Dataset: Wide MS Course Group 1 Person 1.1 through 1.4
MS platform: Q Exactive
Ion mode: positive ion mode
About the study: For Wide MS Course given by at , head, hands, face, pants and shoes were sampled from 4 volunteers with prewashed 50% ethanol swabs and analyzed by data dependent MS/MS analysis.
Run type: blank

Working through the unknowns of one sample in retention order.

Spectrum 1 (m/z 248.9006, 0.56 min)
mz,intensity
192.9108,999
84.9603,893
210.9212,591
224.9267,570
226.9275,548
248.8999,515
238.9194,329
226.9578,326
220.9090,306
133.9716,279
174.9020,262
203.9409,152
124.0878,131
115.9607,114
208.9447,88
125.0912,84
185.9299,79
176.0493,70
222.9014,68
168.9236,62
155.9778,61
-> Likely inorganic or metal-containing ion. Estimated probability 0.80.

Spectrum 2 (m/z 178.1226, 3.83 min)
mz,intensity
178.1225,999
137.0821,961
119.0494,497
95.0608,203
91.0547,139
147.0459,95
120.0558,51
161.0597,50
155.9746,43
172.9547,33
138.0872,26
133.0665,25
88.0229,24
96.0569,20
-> The ion is C11H16NO+. A better scan would help confirm this.

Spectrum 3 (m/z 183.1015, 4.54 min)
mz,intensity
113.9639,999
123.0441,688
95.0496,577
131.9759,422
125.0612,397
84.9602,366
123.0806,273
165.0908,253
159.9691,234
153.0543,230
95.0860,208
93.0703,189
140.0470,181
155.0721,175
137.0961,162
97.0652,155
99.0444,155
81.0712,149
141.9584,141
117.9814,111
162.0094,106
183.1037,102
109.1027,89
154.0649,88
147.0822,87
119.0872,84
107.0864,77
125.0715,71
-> Likely formula C10H14O3 ([M+H]+, ion C10H15O3+). Estimated probability 0.79.
Assigned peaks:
- m/z 183.1037 precursor
- m/z 165.0908 C10H13O2+ (H2O lost)
- m/z 153.0543 C8H9O3+ (C2H6 lost)
- m/z 140.0470 C7H8O3+•
- m/z 137.0961 C9H13O+ (CH2O2 lost)
- m/z 123.0806 C8H11O+ (C2H4O2 lost)
- m/z 123.0441 C7H7O2+ (C3H8O lost)
- m/z 107.0864 C8H11+ (C2H4O3 lost)
- m/z 99.0444 C5H7O2+ (C5H8O lost)
- m/z 97.0652 C6H9O+ (C4H6O2 lost)
- m/z 95.0860 C7H11+ (C3H4O3 lost)
- m/z 95.0496 C6H7O+ (C4H8O2 lost)
- m/z 93.0703 C7H9+ (C3H6O3 lost)
- m/z 81.0712 C6H9+

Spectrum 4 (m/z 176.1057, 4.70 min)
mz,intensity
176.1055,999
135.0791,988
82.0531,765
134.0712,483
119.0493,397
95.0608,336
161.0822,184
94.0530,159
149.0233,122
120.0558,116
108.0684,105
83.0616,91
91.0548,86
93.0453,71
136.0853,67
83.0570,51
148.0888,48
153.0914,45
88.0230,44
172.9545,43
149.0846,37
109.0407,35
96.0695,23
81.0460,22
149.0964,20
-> Small ions: 134.0712 C7H8N3+, 120.0558 C6H6N3+, 91.0548 C7H7+.

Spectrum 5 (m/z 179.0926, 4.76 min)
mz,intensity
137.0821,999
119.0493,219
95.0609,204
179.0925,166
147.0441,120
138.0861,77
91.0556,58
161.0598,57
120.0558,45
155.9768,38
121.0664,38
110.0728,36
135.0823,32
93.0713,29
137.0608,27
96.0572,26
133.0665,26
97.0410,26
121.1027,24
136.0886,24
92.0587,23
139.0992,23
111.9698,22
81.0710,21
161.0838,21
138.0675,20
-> Ion formula probably C8H11N4O+. Estimated probability 0.80.
Assigned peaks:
- m/z 179.0925 precursor
- m/z 147.0441 C7H5N3O+•
- m/z 137.0821 C6H9N4+ (C2H2O lost)
- m/z 120.0558 C6H6N3+ (C2H5NO lost)
- m/z 95.0609 C5H7N2+ (C3H4N2O lost)

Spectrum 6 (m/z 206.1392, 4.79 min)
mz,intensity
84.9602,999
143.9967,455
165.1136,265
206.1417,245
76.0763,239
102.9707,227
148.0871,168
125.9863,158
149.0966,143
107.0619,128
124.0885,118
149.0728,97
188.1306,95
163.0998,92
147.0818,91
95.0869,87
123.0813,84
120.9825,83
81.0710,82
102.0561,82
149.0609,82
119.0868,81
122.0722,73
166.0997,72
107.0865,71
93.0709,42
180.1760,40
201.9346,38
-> Ion formula probably C9H20NO4+. This spectrum alone may not be enough to confirm it. Much of the strong signal is not assigned to this ion.

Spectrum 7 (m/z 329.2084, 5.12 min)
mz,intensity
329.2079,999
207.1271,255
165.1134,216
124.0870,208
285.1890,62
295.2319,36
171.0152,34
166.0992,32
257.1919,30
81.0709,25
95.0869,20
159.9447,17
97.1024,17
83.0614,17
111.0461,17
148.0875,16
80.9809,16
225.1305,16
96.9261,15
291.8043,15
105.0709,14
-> Small ions: 148.0875 C8H10N3+, 124.0870 C6H10N3+.

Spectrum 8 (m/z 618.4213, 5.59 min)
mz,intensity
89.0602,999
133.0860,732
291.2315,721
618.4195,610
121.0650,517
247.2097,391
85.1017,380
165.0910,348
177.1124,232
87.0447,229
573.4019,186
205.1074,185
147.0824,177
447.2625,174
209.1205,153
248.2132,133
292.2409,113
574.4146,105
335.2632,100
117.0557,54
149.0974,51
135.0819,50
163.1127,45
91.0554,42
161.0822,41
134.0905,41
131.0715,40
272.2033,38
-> Precursor loses CH3NO to 573.4019. Small ions: 133.0860 C6H13O3+, 121.0650 C8H9O+, 89.0602 C4H9O2+, 87.0447 C4H7O2+, 85.1017 C6H13+. Commonly read as 133.0860 (polyethylene glycol unit), 89.0602 (polyethylene glycol unit), though other structures fit.

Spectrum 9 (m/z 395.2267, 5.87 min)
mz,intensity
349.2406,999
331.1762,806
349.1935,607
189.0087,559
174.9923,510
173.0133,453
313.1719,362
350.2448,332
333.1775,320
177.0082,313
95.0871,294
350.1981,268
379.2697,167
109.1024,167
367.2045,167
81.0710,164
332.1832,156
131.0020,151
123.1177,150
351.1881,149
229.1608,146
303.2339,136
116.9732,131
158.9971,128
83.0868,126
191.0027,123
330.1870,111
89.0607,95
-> Likely calcium adduct ion: CaC16H39N2O4S+. Estimated probability 0.64.

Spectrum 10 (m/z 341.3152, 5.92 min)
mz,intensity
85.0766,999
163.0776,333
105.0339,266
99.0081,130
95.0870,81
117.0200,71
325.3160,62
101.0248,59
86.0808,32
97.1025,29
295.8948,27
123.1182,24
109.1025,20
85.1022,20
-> Small ions: 99.0081 C4H3O3+, 85.0766 C4H9N2+.

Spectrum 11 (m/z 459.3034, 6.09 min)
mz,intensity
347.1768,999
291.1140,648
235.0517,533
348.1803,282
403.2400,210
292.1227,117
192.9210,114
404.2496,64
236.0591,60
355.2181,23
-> Ion formula probably C28H44O3P+. Another ion of the same compound would help confirm this.

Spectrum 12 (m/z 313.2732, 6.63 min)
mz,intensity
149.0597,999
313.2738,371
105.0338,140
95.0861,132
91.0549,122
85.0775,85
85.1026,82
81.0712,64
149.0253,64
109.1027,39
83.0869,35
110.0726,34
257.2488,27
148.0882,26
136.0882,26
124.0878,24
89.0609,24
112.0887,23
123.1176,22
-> The ion is C19H37O3+.

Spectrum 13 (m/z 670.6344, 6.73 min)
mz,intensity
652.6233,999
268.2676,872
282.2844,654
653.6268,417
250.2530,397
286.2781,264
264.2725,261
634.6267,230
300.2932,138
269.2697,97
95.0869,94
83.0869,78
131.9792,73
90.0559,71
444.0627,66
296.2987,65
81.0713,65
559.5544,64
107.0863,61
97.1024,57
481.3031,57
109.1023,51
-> Ion formula probably C41H84NO5+. This spectrum alone may not be enough to confirm it. Much of the strong signal is not assigned to this ion.

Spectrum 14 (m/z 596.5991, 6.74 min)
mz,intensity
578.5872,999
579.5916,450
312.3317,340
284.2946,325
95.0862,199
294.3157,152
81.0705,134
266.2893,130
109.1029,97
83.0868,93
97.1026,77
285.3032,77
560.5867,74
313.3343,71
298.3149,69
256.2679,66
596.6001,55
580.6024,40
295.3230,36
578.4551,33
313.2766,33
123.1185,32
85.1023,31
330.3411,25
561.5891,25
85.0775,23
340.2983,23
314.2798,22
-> Tentatively the lipid Cer 38:0;O2 (C38H77NO3, [M+H]+). Estimated probability 0.60.
Assigned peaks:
- m/z 596.6001 precursor
- m/z 578.5872 C38H76NO2+ (H2O lost)
- m/z 294.3157 C20H40N+
- m/z 95.0862 C7H11+
- m/z 83.0868 C6H11+
- m/z 81.0705 C6H9+

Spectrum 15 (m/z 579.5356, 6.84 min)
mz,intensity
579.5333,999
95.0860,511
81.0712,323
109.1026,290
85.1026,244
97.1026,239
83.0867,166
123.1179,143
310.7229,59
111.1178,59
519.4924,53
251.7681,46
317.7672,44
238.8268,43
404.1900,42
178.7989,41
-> Small ions: 123.1179 C9H15+, 111.1178 C8H15+, 95.0860 C7H11+.

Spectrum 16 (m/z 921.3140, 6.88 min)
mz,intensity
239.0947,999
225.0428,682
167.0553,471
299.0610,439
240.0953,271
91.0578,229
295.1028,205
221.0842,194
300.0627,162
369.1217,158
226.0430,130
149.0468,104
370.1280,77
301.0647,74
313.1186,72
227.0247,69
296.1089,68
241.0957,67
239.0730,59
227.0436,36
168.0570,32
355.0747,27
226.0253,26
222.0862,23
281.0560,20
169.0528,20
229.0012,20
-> Likely siloxane background ion. Estimated probability 0.95.

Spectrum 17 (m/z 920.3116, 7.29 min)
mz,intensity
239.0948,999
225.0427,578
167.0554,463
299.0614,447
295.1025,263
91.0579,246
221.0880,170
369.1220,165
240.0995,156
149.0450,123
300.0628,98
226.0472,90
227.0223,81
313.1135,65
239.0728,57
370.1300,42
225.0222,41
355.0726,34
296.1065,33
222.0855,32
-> Likely siloxane background ion. Estimated probability 0.95.

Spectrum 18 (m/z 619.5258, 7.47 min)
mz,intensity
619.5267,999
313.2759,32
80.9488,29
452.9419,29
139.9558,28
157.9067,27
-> Likely inorganic or metal-containing ion. Estimated probability 0.65.

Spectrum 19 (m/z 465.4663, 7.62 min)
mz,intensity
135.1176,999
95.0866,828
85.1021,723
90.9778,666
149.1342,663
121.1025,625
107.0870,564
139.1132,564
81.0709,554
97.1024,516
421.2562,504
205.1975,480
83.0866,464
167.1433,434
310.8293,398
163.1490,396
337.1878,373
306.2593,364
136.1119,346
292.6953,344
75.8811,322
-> Tentatively the lipid FA 30:1 methyl ester (C31H60O2, [M+H]+). Estimated probability 0.68.
Assigned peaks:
- m/z 167.1433 C11H19O+
- m/z 163.1490 C12H19+
- m/z 139.1132 C9H15O+
- m/z 135.1176 C10H15+
- m/z 121.1025 C9H13+
- m/z 97.1024 C7H13+
- m/z 95.0866 C7H11+
- m/z 85.1021 C6H13+
- m/z 83.0866 C6H11+
- m/z 81.0709 C6H9+
